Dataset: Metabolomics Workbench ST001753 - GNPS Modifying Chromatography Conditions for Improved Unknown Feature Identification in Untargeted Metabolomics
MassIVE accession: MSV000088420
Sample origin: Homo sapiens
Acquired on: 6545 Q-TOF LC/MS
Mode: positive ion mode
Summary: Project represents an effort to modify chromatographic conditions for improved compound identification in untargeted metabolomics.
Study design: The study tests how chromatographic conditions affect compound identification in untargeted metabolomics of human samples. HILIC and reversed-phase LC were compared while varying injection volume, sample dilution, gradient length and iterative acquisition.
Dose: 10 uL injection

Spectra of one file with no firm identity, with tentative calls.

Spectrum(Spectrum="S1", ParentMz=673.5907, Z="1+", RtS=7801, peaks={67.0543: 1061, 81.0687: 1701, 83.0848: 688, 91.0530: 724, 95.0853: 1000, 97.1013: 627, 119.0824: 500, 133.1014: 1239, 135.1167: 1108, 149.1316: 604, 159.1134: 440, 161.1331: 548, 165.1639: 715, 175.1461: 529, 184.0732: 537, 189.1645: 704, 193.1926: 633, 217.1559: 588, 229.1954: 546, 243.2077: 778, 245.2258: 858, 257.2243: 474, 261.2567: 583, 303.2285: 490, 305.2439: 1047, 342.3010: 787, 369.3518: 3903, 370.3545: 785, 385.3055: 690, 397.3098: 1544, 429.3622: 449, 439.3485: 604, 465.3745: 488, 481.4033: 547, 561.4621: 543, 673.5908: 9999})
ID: A weak lead: CE 18:1, C45H78O2, [M+Na]+.
Fragment ions: 67.0543 = C5H7+ | 83.0848 = C6H11+ | 95.0853 = C7H11+ | 97.1013 = C7H13+ | 133.1014 = C10H13+ | 135.1167 = C10H15+ | 149.1316 = C11H17+ | 161.1331 = C12H17+ | 165.1639 = C12H21+ | 189.1645 = C14H21+ | 217.1559 = C13H22NaO+ | 229.1954 = C17H25+ | 245.2258 = C18H29+ | 261.2567 = C19H33+ | 303.2285 = C18H32NaO2+ | 305.2439 = C18H34NaO2+ | 369.3518 = C27H45+ | 397.3098 = C27H41O2+ | 481.4033 = C33H53O2+ | 561.4621 = C37H62NaO2+ | 673.5908 = precursor

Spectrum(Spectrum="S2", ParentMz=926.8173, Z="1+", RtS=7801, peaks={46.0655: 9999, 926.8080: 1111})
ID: Best ion formula, uncertain: C59H108NO6+.

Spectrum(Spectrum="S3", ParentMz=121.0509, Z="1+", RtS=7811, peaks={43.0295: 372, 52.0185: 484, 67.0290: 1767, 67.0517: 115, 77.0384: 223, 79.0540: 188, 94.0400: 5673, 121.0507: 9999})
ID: [M+H]+ of C5H4N4, probably Purine, c1ncc2nc[nH]c2n1.
Fragment ions: 52.0185 = C3H2N+ | 67.0290 = C3H3N2+ | 94.0400 = C4H4N3+ | 121.0507 = precursor
Chance of each structure for C5H4N4 [M+H]+: 86% Purine, c1ncc2nc[nH]c2n1 | 14% none of these

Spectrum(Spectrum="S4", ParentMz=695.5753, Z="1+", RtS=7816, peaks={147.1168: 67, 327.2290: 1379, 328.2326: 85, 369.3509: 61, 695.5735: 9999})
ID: Probably CE 20:4, C47H76O2, as [M+Na]+.
Fragment ions: 147.1168 = C11H15+ | 327.2290 = C20H32NaO2+ | 369.3509 = C27H45+ | 695.5735 = precursor

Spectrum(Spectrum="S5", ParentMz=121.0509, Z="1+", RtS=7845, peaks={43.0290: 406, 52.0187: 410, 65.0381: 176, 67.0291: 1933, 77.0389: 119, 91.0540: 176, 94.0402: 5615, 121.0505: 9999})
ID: [M+H]+ of C5H4N4, probably Purine, c1ncc2nc[nH]c2n1.
Fragment ions: 52.0187 = C3H2N+ | 67.0291 = C3H3N2+ | 94.0402 = C4H4N3+ | 121.0505 = precursor
Chance of each structure for C5H4N4 [M+H]+: 86% Purine, c1ncc2nc[nH]c2n1 | 14% none of these

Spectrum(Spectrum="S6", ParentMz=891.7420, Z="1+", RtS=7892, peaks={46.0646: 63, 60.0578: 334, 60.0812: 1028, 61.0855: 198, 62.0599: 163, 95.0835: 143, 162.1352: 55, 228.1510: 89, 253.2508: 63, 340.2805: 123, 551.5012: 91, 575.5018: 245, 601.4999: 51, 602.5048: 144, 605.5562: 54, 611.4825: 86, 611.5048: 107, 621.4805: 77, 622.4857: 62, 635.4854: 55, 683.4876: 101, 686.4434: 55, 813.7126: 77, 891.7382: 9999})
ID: Small ions: 62.0599 C2H8NO+, 60.0812 C3H10N+, 46.0646 C2H8N+.

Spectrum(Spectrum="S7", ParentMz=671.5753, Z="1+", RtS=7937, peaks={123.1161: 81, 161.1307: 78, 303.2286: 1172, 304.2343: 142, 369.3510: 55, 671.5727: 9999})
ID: A weak lead: CE 18:2, C45H76O2, [M+Na]+.
Fragment ions: 123.1161 = C9H15+ | 303.2286 = C18H32NaO2+ | 369.3510 = C27H45+ | 671.5727 = precursor

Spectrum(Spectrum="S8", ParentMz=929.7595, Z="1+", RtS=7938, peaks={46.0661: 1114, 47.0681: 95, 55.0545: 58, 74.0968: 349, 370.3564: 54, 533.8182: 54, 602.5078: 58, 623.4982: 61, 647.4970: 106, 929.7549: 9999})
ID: Small ions: 74.0968 C4H12N+, 55.0545 C4H7+.
